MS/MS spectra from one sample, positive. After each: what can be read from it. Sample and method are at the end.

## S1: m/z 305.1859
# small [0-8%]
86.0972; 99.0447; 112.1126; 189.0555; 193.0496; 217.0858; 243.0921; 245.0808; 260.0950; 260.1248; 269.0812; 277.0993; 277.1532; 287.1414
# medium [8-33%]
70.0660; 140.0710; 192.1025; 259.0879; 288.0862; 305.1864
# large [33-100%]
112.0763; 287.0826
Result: Tentative composition C17H25N2O3+. Another ion of the same compound would help confirm this. RT = 9.2 min

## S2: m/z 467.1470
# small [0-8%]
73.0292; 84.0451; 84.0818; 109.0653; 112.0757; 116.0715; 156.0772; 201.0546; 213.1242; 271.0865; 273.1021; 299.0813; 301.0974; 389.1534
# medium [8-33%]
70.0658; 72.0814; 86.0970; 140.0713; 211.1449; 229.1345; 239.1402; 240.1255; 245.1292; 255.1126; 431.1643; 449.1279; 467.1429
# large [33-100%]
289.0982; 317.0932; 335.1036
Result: Small ions: 140.0713 C7H10NO2+, 116.0715 C5H10NO2+, 86.0970 C5H12N+, 72.0814 C4H10N+, 70.0658 C4H8N+. Often a marker: 86.0970 (leucine or isoleucine immonium), 70.0658 (proline immonium); isomers are possible. Formula: undetermined. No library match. RT = 9.2 min

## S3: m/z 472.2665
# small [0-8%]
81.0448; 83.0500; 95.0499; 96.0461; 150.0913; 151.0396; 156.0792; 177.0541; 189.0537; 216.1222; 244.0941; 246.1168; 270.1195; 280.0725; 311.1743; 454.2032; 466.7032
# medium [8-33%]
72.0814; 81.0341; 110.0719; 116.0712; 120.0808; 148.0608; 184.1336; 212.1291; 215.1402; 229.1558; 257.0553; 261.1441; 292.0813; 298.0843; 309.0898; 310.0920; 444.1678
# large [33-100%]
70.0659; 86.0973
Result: Small ions: 120.0808 C8H10N+, 116.0712 C5H10NO2+, 110.0719 C5H8N3+, 95.0499 C6H7O+, 86.0973 C5H12N+, 83.0500 C5H7O+, 81.0448 C4H5N2+, 81.0341 C5H5O+, 72.0814 C4H10N+, 70.0659 C4H8N+. Often a marker: 86.0973 (leucine or isoleucine immonium), 70.0659 (proline immonium); isomers are possible. Formula: undetermined. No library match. RT = 9.2 min

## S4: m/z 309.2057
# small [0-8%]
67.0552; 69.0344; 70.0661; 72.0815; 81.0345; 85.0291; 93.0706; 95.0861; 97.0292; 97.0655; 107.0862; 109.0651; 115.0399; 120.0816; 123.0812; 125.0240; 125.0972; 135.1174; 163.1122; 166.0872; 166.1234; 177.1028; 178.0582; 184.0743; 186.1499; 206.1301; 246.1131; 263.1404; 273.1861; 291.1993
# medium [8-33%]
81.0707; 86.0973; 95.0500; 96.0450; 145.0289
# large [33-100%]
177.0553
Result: Small ions: 120.0816 C8H10N+, 109.0651 C7H9O+, 97.0292 C5H5O2+, 96.0450 C5H6NO+, 95.0500 C6H7O+, 86.0973 C5H12N+, 81.0707 C6H9+, 69.0344 C4H5O+. Ranked ion formulas (unconfirmed): C18H29O4+ (44% of fragment height). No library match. RT = 9.2 min

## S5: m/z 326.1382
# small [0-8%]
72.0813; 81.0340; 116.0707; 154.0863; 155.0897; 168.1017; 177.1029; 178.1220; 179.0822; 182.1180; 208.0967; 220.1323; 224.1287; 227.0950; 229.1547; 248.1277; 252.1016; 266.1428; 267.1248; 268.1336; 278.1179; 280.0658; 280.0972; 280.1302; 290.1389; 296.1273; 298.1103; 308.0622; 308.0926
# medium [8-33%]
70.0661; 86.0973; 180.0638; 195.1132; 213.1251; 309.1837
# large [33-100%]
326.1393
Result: Neutral losses: C2H6O to 280.0972. Small ions: 116.0707 C5H10NO2+, 86.0973 C5H12N+, 81.0340 C5H5O+, 72.0813 C4H10N+, 70.0661 C4H8N+. Often a marker: 86.0973 (leucine or isoleucine immonium), 70.0661 (proline immonium); isomers are possible. Ranked ion formulas (unconfirmed): C11H24N3O6S+ (77% of fragment height). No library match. RT = 9.2 min

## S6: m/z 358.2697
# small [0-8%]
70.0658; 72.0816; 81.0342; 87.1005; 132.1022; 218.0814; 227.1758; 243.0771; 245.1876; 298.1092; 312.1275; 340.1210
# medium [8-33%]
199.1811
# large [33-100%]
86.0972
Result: Ion C18H36N3O4+, likely [M+H]+ of C18H35N3O4; structure open. RT = 9.2 min.
Structure candidates for C18H35N3O4 [M+H]+, most likely first: Leu-leu-leu, CC(C)CC(N)C(=O)NC(CC(C)C)C(=O)NC(CC(C)C)C(=O)O 0.15; Ile-Ile-Ile, CCC(C)C(N)C(=O)NC(C(=O)NC(C(=O)O)C(C)CC)C(C)CC 0.04; other 0.81
Fragment ions: 70.0658 C4H8N+; 86.0972 C5H12N+; 132.1022 C6H14NO2+; 199.1811 C11H23N2O+; 245.1876 C12H25N2O3+

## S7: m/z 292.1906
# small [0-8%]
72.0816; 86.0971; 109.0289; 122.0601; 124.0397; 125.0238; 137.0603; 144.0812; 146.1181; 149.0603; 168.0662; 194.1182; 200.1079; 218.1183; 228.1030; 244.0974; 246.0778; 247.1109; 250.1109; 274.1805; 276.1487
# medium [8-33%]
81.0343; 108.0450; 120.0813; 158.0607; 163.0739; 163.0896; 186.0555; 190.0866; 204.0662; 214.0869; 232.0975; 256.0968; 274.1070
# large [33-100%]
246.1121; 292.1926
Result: Tentative composition C17H26NO3+. RT = 9.2 min

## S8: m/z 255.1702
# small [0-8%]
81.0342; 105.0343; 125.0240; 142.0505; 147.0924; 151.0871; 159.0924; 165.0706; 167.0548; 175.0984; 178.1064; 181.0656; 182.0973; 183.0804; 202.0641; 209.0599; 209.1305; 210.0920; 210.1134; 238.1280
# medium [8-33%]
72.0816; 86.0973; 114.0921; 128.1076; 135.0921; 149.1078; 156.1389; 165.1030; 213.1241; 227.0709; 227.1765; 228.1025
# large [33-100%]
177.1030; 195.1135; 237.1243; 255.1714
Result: Tentative composition C13H23N2O3+. A better scan would help confirm this. RT = 9.2 min.
Fragment ions: 72.0816 C4H10N+; 81.0342 C5H5O+; 86.0973 C5H12N+; 114.0921 C6H12NO+; 125.0240 C6H5O3+; 128.1076 C7H14NO+; 135.0921 C8H11N2+; 142.0505 C6H8NO3+; 149.1078 C9H13N2+; 151.0871 C8H11N2O+; 156.1389 C9H18NO+ (C4H5NO2 lost); 159.0924 C10H11N2+ (C3H12O3 lost); 165.1030 C9H13N2O+ (C4H10O2 lost); 177.1030 C10H13N2O+ (C3H10O2 lost); 195.1135 C10H15N2O2+ (C3H8O lost); 210.1134 C11H16NO3+ (C2H7N lost); 213.1241 C10H17N2O3+ (C3H6 lost); 227.1765 C12H23N2O2+ (CO lost); 255.1714 precursor

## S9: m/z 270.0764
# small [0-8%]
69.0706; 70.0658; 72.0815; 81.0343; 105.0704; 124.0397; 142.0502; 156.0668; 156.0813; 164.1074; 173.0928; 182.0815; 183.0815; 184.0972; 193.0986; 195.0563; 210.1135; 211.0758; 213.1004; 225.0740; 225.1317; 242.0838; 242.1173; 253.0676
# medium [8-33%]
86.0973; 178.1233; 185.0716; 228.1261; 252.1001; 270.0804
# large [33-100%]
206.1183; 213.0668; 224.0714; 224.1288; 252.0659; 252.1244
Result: Neutral losses: CH2O2 to 224.0714. Small ions: 124.0397 C6H6NO2+, 86.0973 C5H12N+. Formula: undetermined. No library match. RT = 9.2 min

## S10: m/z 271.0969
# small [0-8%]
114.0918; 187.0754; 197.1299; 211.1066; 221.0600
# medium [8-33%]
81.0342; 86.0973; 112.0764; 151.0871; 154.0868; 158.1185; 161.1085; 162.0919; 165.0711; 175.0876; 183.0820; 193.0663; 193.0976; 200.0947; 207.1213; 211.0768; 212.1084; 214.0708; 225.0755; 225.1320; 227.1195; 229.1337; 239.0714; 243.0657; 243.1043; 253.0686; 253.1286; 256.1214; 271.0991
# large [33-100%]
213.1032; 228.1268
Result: Neutral losses: C2H4 to 243.0657, CH4O to 239.0714, C2H4O2 to 211.0768. Small ions: 165.0711 C13H9+, 161.1085 C10H13N2+, 154.0868 C8H12NO2+, 151.0871 C8H11N2O+, 114.0918 C6H12NO+, 112.0764 C6H10NO+, 86.0973 C5H12N+, 81.0342 C5H5O+. Often a marker: 86.0973 (leucine or isoleucine immonium); isomers are possible. Formula: undetermined. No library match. RT = 9.2 min

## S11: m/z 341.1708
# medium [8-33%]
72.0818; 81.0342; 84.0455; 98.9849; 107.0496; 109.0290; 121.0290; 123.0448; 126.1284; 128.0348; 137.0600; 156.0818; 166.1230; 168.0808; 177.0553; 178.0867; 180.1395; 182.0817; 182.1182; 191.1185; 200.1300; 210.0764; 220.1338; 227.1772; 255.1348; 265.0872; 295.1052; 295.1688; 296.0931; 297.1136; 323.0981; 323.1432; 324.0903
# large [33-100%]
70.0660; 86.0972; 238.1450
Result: Tentative composition C16H25N2O6+. RT = 9.2 min.
Fragment ions: 70.0660 C4H8N+; 72.0818 C4H10N+; 81.0342 C5H5O+; 84.0455 C4H6NO+; 86.0972 C5H12N+; 107.0496 C7H7O+; 109.0290 C6H5O2+; 121.0290 C7H5O2+; 123.0448 C7H7O2+; 126.1284 C8H16N+; 128.0348 C5H6NO3+; 137.0600 C8H9O2+; 156.0818 C11H10N+; 166.1230 C10H16NO+; 168.0808 C12H10N+; 177.0553 C10H9O3+; 178.0867 C10H12NO2+; 180.1395 C11H18NO+; 182.0817 C9H12NO3+; 182.1182 C10H16NO2+; 191.1185 C11H15N2O+; 200.1300 C10H18NO3+; 210.0764 C10H12NO4+; 220.1338 C13H18NO2+; 227.1772 C12H23N2O2+; 238.1450 C13H20NO3+; 255.1348 C12H19N2O4+ (C4H6O2 lost)

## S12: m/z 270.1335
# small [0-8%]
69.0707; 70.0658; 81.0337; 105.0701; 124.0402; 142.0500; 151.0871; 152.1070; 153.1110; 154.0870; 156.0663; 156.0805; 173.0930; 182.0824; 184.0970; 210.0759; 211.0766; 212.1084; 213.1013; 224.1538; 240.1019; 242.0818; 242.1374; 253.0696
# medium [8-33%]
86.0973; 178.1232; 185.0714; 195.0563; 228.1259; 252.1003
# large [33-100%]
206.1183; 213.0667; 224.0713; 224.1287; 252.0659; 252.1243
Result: Ion C13H20NO5+, likely [M+H]+ of C13H19NO5; structure open. Likely class: Carboxylic acids and derivatives. RT = 9.2 min.
Fragment ions: 69.0707 C5H9+; 70.0658 C4H8N+; 86.0973 C5H12N+; 124.0402 C6H6NO2+; 142.0500 C6H8NO3+; 178.1232 C11H16NO+ (C2H4O4 lost); 184.0970 C9H14NO3+ (C4H6O2 lost); 206.1183 C12H16NO2+ (CH2O2 + H2O lost); 224.1287 C12H18NO3+ (CH2O2 lost); 252.1003 C13H16O5+•; 252.1243 C13H18NO4+ (H2O lost)

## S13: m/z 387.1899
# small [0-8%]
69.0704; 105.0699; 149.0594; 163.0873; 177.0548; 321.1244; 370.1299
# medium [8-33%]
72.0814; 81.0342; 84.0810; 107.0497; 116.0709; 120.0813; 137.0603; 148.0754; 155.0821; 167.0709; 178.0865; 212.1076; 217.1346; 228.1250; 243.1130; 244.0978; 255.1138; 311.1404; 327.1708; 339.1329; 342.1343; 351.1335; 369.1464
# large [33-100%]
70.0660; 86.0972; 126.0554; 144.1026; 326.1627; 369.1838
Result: Neutral losses: C2H7N to 342.1343, C2H4O2 to 327.1708. Small ions: 155.0821 C7H11N2O2+, 144.1026 C7H14NO2+, 126.0554 C6H8NO2+, 120.0813 C8H10N+, 116.0709 C5H10NO2+, 107.0497 C7H7O+, 105.0699 C8H9+, 86.0972 C5H12N+, 84.0810 C5H10N+, 81.0342 C5H5O+, 72.0814 C4H10N+, 70.0660 C4H8N+, 69.0704 C5H9+. Often a marker: 120.0813 (phenylalanine immonium), 86.0972 (leucine or isoleucine immonium), 70.0660 (proline immonium); isomers are possible. Formula: undetermined. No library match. RT = 9.2 min

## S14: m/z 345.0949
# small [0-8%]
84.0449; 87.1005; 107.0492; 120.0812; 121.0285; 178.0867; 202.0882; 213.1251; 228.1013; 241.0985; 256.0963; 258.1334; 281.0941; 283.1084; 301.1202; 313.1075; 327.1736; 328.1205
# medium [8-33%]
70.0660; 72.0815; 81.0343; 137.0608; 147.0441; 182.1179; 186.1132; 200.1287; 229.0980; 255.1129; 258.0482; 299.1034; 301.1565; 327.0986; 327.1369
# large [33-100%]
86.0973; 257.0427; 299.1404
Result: Small ions: 137.0608 C8H9O2+, 120.0812 C8H10N+, 86.0973 C5H12N+, 81.0343 C5H5O+, 72.0815 C4H10N+, 70.0660 C4H8N+. Often a marker: 86.0973 (leucine or isoleucine immonium); isomers are possible. Formula: undetermined. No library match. RT = 9.2 min

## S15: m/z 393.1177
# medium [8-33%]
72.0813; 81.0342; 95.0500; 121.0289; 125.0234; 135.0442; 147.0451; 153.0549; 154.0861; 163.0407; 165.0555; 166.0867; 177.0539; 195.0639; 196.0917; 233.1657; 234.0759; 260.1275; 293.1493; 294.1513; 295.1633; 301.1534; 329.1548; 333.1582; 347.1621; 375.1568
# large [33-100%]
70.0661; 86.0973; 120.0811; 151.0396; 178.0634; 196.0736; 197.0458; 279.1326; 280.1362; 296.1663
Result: Small ions: 120.0811 C8H10N+, 95.0500 C6H7O+, 86.0973 C5H12N+, 81.0342 C5H5O+, 72.0813 C4H10N+. Often a marker: 120.0811 (phenylalanine immonium), 86.0973 (leucine or isoleucine immonium); isomers are possible. Formula: undetermined. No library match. RT = 9.2 min

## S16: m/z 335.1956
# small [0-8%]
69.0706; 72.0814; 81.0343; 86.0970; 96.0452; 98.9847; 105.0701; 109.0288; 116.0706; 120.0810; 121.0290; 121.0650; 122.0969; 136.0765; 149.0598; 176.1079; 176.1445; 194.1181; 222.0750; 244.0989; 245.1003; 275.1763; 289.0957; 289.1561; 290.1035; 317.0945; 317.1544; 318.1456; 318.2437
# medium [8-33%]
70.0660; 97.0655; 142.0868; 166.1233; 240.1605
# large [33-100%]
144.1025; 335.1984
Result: Small ions: 166.1233 C10H16NO+, 144.1025 C7H14NO2+, 142.0868 C7H12NO2+, 121.0650 C8H9O+, 120.0810 C8H10N+, 116.0706 C5H10NO2+, 97.0655 C6H9O+, 96.0452 C5H6NO+, 86.0970 C5H12N+, 81.0343 C5H5O+, 70.0660 C4H8N+, 69.0706 C5H9+. Often a marker: 70.0660 (proline immonium); isomers are possible. Ranked ion formulas (unconfirmed): C18H27N2O4+ (81% of fragment height). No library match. RT = 9.3 min

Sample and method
Source given for the study: cereal vinegar sediment (food)
MS platform: Q Exactive HF-X
Sample metadata: extract: 80% methanol; material: cereal vinegar sediment; method: positive mode, HSS T3, Q Exactive HF-X
Dataset: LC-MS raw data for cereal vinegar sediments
Keywords: cereal vinegar sediment, LC-MS
MassIVE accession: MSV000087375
